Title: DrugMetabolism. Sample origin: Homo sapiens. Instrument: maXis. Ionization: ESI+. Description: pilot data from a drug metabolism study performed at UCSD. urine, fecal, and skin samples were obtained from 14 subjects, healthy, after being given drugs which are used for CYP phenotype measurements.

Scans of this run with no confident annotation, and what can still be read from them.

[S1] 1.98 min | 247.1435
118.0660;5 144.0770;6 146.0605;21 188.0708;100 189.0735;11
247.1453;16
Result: The ion is C14H19N2O2+. This scan alone may not settle the call. Estimated probability 0.95.
Peak formulas, by exact mass: 247.1453 = precursor | 188.0708 = C11H10NO2+ (C3H9N lost) | 146.0605 = C9H8NO+

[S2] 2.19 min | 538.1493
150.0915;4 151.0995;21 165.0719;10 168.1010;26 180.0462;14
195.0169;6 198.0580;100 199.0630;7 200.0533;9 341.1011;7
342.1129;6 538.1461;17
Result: Ion formula probably C23H28N3O10S+. Estimated probability 0.58.
Peak formulas, by exact mass: 538.1461 = precursor | 200.0533 = C12H10NS+ | 198.0580 = C9H12NO2S+ | 168.1010 = C9H14NO2+ | 165.0719 = C10H13S+ | 151.0995 = C9H13NO+• | 150.0915 = C9H12NO+

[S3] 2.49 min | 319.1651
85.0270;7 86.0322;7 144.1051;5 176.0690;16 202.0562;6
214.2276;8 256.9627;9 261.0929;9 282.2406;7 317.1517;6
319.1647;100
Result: Ion formula probably C17H23N2O4+. This scan alone may not settle the call.

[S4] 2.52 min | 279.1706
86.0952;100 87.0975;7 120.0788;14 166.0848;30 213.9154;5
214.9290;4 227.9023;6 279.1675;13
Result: Tentatively H-Ile-Phe, CCC(C)C(N)C(=O)NC(Cc1ccccc1)C(=O)O or a related isomer (C15H22N2O3, [M+H]+). Likely class: Carboxylic acids and derivatives. This scan alone may not settle the call. Estimated probability 0.69.
Possible structures for C15H22N2O3 [M+H]+ (probability): H-Ile-Phe, CCC(C)C(N)C(=O)NC(Cc1ccccc1)C(=O)O (26%) | H-Leu-Phe-OH, CC(C)CC(N)C(=O)NC(Cc1ccccc1)C(=O)O (16%) | something else (58%)
Peak formulas, by exact mass: 279.1675 = precursor | 166.0848 = C9H12NO2+ | 86.0952 = C5H12N+

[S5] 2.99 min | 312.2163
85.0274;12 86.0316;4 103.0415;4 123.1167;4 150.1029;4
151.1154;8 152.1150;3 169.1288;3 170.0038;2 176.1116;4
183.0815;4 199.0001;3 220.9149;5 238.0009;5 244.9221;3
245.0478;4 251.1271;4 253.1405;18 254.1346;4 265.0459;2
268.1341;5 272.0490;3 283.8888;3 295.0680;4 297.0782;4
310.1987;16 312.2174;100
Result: Ion formula probably C17H30NO4+.

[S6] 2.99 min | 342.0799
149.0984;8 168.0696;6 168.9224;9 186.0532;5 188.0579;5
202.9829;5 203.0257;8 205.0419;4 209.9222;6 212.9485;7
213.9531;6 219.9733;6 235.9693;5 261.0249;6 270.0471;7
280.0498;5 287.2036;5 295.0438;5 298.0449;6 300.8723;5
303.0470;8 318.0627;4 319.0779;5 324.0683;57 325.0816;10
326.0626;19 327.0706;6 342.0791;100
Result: Likely formula C18H13ClFN3O ([M+H]+, ion C18H14ClFN3O+).

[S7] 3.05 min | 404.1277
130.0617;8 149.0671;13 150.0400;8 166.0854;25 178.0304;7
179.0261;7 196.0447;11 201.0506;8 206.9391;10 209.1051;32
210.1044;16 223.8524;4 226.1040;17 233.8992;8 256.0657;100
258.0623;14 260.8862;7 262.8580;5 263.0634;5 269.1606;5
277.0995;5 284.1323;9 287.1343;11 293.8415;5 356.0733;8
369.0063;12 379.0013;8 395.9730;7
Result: Ion formula probably C19H22N3O5S+. Estimated probability 0.66.
Possible structures for C19H21N3O5S [M+H]+ (probability): CCOC(=O)c1cnc(CS(=O)c2nc3ccc(OC)cc3[nH]2)c(C)c1OC (in silico) (11%) | COc1ccc2nc(S(=O)Cc3ncc(COC(C)=O)c(OC)c3C)[nH]c2c1 (in silico) (6%) | something else (83%)
Peak formulas, by exact mass: 287.1343 = C17H21NOS+• | 277.0995 = C14H17N2O2S+ | 263.0634 = C16H11N2S+ | 258.0623 = C13H10N2O4+• | 256.0657 = C14H12N2OS+• | 210.1044 = C10H16N3S+ | 201.0506 = C7H9N2O5+ | 179.0261 = C8H7N2OS+ | 166.0854 = C9H12NO2+ | 150.0400 = C4H8NO5+

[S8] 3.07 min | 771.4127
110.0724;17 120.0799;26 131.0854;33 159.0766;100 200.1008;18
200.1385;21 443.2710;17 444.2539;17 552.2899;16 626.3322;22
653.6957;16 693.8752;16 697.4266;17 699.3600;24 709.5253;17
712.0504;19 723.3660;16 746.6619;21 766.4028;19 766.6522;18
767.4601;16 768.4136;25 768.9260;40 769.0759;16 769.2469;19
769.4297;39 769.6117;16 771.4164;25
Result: By mass alone: 131.0854 C10H11+, 120.0799 C8H10N+. Possible markers: 120.0799 (phenylalanine immonium).

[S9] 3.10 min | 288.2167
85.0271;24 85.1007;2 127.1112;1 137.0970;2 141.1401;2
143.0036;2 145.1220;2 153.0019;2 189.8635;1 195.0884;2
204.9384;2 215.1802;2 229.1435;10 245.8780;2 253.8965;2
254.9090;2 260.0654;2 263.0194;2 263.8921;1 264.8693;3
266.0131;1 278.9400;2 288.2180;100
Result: Neutral losses: C3H9N to 229.1435. By mass alone: 145.1220 C8H17O2+, 127.1112 C8H15O+, 85.1007 C6H13+.

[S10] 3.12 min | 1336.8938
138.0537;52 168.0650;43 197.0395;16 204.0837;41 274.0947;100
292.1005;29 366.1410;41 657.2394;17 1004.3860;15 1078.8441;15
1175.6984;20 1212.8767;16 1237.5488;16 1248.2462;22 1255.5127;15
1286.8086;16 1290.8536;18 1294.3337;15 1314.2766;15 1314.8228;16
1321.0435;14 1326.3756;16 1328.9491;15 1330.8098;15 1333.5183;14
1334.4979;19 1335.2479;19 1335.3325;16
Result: Neutral losses: C2H6O to 1290.8536. By mass alone: 168.0650 C8H10NO3+.

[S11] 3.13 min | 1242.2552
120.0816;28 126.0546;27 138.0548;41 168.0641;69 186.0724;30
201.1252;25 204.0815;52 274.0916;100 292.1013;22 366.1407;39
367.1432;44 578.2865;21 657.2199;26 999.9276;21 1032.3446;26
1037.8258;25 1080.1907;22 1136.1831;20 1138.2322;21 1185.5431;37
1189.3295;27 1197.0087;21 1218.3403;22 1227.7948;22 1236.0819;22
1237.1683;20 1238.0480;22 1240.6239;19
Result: By mass alone: 138.0548 C7H8NO2+, 126.0546 C6H8NO2+.

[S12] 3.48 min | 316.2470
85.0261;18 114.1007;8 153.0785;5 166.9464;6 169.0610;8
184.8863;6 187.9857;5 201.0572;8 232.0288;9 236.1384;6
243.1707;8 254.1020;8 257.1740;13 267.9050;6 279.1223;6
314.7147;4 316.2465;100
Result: The ion is C17H34NO4+. This scan alone may not settle the call.

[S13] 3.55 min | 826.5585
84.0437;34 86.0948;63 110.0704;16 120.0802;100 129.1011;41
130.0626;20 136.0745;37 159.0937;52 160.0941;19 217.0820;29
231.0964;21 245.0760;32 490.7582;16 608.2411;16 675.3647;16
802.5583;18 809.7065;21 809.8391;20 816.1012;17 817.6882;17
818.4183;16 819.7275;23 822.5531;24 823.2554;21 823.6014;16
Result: By mass alone: 120.0802 C8H10N+, 110.0704 C5H8N3+, 84.0437 C4H6NO+. Possible markers: 120.0802 (phenylalanine immonium), 110.0704 (histidine immonium), 84.0437 (glutamate or glutamine fragment).

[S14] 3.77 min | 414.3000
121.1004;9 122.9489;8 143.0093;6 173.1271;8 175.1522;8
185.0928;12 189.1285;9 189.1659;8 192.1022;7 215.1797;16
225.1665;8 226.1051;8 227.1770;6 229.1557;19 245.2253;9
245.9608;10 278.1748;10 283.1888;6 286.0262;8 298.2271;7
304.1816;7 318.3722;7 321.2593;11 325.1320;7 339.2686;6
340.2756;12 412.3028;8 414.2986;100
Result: Ion formula probably C26H40NO3+. May be an in-source fragment.

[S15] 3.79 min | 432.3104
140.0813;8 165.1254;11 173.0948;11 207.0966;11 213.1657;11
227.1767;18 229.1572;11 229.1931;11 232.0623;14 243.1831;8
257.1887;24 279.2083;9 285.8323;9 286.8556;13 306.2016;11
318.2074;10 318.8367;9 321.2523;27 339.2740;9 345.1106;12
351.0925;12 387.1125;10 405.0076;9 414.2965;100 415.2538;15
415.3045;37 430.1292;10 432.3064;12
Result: The ion is C26H42NO4+.
